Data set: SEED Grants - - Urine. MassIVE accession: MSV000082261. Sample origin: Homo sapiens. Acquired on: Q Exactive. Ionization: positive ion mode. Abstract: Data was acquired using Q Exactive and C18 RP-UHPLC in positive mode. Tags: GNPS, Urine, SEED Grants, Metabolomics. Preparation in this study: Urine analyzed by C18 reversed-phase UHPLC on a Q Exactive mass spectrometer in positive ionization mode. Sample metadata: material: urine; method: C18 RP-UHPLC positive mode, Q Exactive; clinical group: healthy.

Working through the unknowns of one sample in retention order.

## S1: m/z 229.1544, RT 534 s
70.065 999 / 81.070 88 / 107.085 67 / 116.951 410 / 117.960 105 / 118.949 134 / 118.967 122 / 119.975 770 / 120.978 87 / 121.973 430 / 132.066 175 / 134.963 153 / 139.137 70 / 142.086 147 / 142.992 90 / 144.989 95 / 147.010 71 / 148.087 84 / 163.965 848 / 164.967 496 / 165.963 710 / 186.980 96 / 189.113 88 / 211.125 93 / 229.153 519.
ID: By mass alone: 142.086 C7H12NO2+, 132.066 C5H10NO3+, 107.085 C8H11+, 81.070 C6H9+, 70.065 C4H8N+. Possible markers: 70.065 (proline immonium). No formula scored well. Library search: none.

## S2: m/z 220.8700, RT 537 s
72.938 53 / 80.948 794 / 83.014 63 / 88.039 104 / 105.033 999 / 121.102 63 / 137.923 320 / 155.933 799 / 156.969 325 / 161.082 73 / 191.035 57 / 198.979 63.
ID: Reads as inorganic or metal-containing ion. Confidence 0.80.

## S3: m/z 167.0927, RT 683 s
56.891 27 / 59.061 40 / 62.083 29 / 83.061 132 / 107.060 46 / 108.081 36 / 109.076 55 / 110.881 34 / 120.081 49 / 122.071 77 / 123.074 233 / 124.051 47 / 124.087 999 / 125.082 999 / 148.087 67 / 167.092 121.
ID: C7H11N4O+; most likely C7H10N4O as [M+H]+. No structure assigned. Confidence 0.89.
Chance of each structure for C7H10N4O [M+H]+: N-(2-amino-6-methylpyrimidin-4-yl)acetamide, CC(=O)Nc1cc(C)nc(N)n1, p=29% | CC(=O)Nc1nc(C)nc(C)n1 (in silico), p=5% | other, p=66%
Peak assignments: 83.061 C4H7N2+ (C3H4N2O lost) | 107.060 C6H7N2+ (CH4N2O lost) | 109.076 C6H9N2+ (CH2N2O lost) | 122.071 C6H8N3+ (CH3NO lost) | 124.051 C5H6N3O+ (C2H5N lost) | 124.087 C6H10N3+ (HNCO lost) | 125.082 C5H9N4+ (C2H2O lost) | 167.092 precursor

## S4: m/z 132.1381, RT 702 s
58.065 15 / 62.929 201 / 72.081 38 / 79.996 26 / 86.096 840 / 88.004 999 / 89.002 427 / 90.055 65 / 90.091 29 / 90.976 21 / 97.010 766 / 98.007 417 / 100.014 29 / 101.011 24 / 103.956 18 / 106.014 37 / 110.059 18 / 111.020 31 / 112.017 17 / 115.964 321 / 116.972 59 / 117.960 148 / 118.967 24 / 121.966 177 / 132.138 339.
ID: C7H18NO+; most likely C7H17NO as [M+H]+. No structure assigned. Some main peaks are unassigned, so the spectrum may be mixed.

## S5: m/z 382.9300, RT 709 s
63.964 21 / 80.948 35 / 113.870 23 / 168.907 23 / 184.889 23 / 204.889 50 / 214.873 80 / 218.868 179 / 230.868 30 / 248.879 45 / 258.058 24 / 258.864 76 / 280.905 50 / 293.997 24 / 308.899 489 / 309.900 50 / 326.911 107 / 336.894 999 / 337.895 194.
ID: Reads as inorganic or metal-containing ion. Confidence 0.80.

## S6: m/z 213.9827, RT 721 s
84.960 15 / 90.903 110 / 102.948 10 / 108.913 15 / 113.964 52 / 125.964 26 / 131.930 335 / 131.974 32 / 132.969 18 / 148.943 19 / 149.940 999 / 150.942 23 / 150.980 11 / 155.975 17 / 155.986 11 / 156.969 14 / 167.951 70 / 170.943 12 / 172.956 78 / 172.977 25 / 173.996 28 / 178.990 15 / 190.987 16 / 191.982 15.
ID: Reads as inorganic or metal-containing ion. Confidence 0.80.

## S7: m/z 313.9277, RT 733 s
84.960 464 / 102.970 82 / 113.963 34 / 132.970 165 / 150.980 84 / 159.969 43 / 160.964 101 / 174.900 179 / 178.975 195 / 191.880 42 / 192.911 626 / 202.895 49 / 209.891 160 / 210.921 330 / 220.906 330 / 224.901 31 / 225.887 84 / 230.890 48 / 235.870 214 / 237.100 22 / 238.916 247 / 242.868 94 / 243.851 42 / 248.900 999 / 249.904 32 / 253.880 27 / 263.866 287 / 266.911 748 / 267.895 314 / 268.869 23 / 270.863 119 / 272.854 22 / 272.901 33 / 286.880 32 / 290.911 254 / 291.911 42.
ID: Reads as inorganic or metal-containing ion. Confidence 0.80.

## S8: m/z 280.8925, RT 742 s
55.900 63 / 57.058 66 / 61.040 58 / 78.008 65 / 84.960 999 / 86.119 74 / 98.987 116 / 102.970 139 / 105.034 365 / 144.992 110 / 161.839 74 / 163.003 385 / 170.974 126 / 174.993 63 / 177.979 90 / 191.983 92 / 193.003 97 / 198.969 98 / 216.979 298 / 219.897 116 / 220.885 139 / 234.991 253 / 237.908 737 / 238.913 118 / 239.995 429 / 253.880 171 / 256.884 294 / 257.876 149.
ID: Reads as inorganic or metal-containing ion. Confidence 0.65.
